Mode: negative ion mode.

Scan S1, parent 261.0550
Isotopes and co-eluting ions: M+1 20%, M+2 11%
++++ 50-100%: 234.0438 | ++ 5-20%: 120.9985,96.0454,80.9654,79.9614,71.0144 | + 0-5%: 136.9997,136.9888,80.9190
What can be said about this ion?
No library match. Tentative formulas, best first: C9H13N2O5S-, score 0.71. Top candidate: [M-H]- of C9H14N2O5S. Assuming C9H13N2O5S-: main product ions: 234.0438 C8H12NO5S-, 96.0454 C5H6NO-, 80.9654 HO3S-, 71.0144 C3H3O2-. Precursor loses HCN to 234.0438. RT = 1.1 min Collision energy 30.

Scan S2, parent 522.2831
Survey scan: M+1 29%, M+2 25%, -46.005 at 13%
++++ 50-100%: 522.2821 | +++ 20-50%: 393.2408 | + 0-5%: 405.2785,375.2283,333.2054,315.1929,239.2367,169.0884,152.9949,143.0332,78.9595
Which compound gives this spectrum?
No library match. Tentative formulas, best first: C24H45NO9P-, score 0.66. Assuming C24H45NO9P-: fragments: 405.2785 C21H42O5P-, 393.2408 C19H38O6P-, 375.2283 C19H36O5P-, 315.1929 C13H32O6P-, 152.9949 C3H6O5P-, 143.0332 C6H7O4-, 78.9595 O3P-. Precursor loses C5H7NO3 to 393.2408. RT = 1.1 min Collision energy 30.

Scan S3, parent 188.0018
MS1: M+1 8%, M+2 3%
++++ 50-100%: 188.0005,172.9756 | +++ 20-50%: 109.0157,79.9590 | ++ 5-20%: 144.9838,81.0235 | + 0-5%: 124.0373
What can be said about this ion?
C6H6NO4S-; most likely C6H7NO4S as [M-H]-. No structure assigned. (p = 1.00). RT = 1.1 min Collision energy 30.
Candidates for C6H7NO4S [M-H]-, with the chance of each: 5-methoxypyridine-3-sulfonic acid, COc1cncc(S(=O)(=O)O)c1 (0.22); 6-methoxypyridine-3-sulfonic acid, COc1ccc(S(=O)(=O)O)cn1 (0.17); not listed (0.61)

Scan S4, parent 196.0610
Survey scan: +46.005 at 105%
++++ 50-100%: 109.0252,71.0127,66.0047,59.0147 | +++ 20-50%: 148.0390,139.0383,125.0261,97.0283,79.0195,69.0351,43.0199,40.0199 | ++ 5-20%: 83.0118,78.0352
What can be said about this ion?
Tentative composition C9H10NO4-. (p = 0.73). RT = 1.1 min Collision energy 30.
Annotated peaks: m/z 148.0390 C8H6NO2- loss of CH4O2; m/z 139.0383 C7H7O3- loss of C2H3NO; m/z 125.0261 C6H5O3- loss of C3H5NO; m/z 97.0283 C5H5O2- loss of C4H5NO2; m/z 79.0195 C5H3O-; m/z 78.0352 C5H4N-; m/z 71.0127 C3H3O2-; m/z 69.0351 C4H5O-; m/z 59.0147 C2H3O2-; m/z 43.0199 C2H3O-; m/z 40.0199 C2H2N-

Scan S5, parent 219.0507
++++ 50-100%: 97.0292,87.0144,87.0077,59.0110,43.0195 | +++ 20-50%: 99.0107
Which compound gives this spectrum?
Tentative composition C8H11O7-. (p = 0.68) The spectrum may be mixed. RT = 1.1 min Collision energy 30.
Candidates for C8H12O7 [M-H]-, with the chance of each: [2-(1,2-dihydroxyethyl)-4-hydroxy-5-oxooxolan-3-yl] acetate, CC(=O)OC1C(O)C(=O)OC1C(O)CO (0.20); CC(=O)C(=O)OC(C=O)C(O)C(O)CO (0.05); COC(=O)C1OC(O)C(O)C(O)C1C=O (0.04); not listed (0.71)
Annotated peaks: m/z 97.0292 C5H5O2-; m/z 87.0077 C3H3O3-; m/z 43.0195 C2H3O-

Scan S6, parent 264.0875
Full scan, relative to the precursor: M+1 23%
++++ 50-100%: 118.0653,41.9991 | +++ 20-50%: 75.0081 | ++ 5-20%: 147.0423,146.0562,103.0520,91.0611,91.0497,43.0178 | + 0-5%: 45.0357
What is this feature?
Tentatively 2-[(2-ethoxy-2-oxoacetyl)amino]-3-phenylpropanoic acid, CCOC(=O)C(=O)NC(Cc1ccccc1)C(=O)O (C13H15NO5, [M-H]-). Class: Carboxylic acids and derivatives. (p = 0.60). RT = 1.1 min Collision energy 30.
Candidates for C13H15NO5 [M-H]-, with the chance of each: 2-[(2-ethoxy-2-oxoacetyl)amino]-3-phenylpropanoic acid, CCOC(=O)C(=O)NC(Cc1ccccc1)C(=O)O (0.60); CCOC(=O)C(Cc1ccccc1)NC(=O)C(=O)O (in silico) (0.03); not listed (0.37)
Annotated peaks: m/z 118.0653 C8H8N-; m/z 75.0081 C2H3O3-; m/z 45.0357 C2H5O-; m/z 43.0178 C2H3O-; m/z 41.9991 CNO-

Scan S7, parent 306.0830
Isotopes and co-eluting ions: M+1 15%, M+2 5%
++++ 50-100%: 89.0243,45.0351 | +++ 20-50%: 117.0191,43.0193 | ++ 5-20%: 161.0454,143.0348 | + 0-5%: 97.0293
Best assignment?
Tentative composition C11H16NO9-. (p = 0.50). RT = 1.1 min Collision energy 30.
Annotated peaks: m/z 161.0454 C6H9O5-; m/z 143.0348 C6H7O4-; m/z 117.0191 C4H5O4-; m/z 97.0293 C5H5O2-; m/z 89.0243 C3H5O3-; m/z 45.0351 C2H5O-; m/z 43.0193 C2H3O-

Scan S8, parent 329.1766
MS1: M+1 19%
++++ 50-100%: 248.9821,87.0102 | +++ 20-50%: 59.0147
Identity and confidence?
Tentative composition C20H25O4-. This scan alone may not settle the call. RT = 1.1 min Collision energy 30.

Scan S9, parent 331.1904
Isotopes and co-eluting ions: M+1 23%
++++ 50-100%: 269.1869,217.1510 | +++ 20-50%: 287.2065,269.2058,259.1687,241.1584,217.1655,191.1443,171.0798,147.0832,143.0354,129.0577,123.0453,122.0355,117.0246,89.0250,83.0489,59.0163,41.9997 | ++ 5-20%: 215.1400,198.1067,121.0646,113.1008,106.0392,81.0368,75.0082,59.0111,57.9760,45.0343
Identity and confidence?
Tentative composition C20H27O4-. Some main peaks are unassigned, so the spectrum may be mixed. RT = 1.1 min Collision energy 30.

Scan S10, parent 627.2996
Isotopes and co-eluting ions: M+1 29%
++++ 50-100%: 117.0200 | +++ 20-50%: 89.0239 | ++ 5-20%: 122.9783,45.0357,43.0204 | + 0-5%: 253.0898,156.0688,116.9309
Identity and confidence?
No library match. No confident formula. By mass alone: 89.0239 C3H5O3-, 45.0357 C2H5O-, 43.0204 C2H3O-. Commonly read as 89.0239 (lactate), though other structures fit. RT = 1.1 min Collision energy 30.

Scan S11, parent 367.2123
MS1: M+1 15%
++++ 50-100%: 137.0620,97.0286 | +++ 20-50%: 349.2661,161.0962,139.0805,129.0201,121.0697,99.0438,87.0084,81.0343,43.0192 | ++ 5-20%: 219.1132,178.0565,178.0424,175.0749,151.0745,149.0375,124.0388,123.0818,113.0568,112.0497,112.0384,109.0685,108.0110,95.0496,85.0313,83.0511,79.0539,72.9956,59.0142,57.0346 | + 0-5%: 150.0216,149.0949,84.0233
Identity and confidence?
C20H31O6-; most likely C20H32O6 as [M-H]-. No structure assigned. This scan alone may not settle the call. (p = 0.86). RT = 1.2 min Collision energy 30.
Annotated peaks: m/z 175.0749 C11H11O2-; m/z 161.0962 C11H13O-; m/z 151.0745 C9H11O2-; m/z 137.0620 C8H9O2-; m/z 129.0201 C5H5O4-; m/z 123.0818 C8H11O-; m/z 99.0438 C5H7O2-; m/z 97.0286 C5H5O2-; m/z 95.0496 C6H7O-; m/z 87.0084 C3H3O3-; m/z 85.0313 C4H5O2-; m/z 83.0511 C5H7O-; m/z 81.0343 C5H5O-; m/z 79.0539 C6H7-; m/z 59.0142 C2H3O2-; m/z 57.0346 C3H5O-; m/z 43.0192 C2H3O-

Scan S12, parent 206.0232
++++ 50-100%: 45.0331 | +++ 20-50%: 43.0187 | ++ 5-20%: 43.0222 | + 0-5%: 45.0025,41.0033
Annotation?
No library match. Tentative formulas, best first: C6H9NO5P-, score 0.11. By mass alone: 45.0331 C2H5O-, 43.0187 C2H3O-. RT = 1.2 min Collision energy 30.

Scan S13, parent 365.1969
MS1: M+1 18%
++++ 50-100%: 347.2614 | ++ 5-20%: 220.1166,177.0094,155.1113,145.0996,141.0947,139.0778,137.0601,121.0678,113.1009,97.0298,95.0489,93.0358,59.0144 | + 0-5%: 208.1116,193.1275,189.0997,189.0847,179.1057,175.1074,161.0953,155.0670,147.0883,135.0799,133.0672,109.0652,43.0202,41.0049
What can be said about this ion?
Tentative composition C20H29O6-. Some main peaks are unassigned, so the spectrum may be mixed. RT = 1.2 min Collision energy 30.

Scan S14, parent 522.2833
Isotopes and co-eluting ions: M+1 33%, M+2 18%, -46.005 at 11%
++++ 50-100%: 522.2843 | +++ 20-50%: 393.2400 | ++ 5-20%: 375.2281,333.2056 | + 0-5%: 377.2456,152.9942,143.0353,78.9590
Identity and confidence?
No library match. Tentative formulas, best first: C24H45NO9P-, score 0.53. Assuming C24H45NO9P-: main product ions: 393.2400 C19H38O6P-, 377.2456 C19H38O5P-, 375.2281 C19H36O5P-, 152.9942 C3H6O5P-, 143.0353 C6H7O4-, 78.9590 O3P-. Precursor loses C5H7NO3 to 393.2400. RT = 1.2 min Collision energy 30.

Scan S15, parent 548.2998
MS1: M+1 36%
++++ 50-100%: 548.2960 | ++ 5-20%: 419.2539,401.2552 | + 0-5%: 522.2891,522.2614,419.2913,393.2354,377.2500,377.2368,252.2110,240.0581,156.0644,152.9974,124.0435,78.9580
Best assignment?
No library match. Tentative formulas, best first: C26H47NO9P-, score 0.44. Precursor loses C5H7NO3 to 419.2539. RT = 1.2 min Collision energy 30.

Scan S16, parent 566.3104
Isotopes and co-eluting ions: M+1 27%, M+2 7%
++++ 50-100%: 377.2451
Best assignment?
Tentative composition C26H49NO10P-. (p = 0.54). RT = 1.2 min Collision energy 30.
Annotated peaks: m/z 377.2451 C19H38O5P-

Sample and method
Species named by the depositors: Galaxea fascicularis, Clavularia inflata
MS platform: ABI Sciex 6600 TripleTOF
Time: 72 h
Method: HILIC, negative mode
Material: whole coral holobiont
Treatment: control (27 °C)
Run details: chromatography: HILIC; ACQUITY UPLC BEH Amide (100 x 2.1mm,1.7um)
Title: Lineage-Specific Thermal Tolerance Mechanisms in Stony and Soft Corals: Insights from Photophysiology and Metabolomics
